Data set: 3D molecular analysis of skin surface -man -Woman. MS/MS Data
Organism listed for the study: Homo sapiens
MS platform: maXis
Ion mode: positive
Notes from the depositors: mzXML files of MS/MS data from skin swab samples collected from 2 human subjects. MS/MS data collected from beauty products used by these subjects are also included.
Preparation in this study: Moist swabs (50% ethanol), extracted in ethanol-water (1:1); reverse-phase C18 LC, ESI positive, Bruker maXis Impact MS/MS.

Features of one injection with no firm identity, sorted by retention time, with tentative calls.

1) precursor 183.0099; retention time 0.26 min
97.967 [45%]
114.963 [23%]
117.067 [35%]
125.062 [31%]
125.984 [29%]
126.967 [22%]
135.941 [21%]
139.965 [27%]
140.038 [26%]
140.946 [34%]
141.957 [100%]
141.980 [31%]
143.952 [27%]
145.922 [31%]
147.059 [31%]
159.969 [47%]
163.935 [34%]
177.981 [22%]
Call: Reads as inorganic or metal-containing ion. (p = 0.65)

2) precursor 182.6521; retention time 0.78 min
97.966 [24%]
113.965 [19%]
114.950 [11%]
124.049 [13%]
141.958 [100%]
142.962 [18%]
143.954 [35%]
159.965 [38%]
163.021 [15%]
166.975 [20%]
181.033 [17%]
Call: Reads as inorganic or metal-containing ion. (p = 0.65)

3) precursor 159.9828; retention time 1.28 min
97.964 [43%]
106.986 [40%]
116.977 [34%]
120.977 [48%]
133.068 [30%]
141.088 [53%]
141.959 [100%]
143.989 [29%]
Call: Reads as inorganic or metal-containing ion. (p = 0.65)
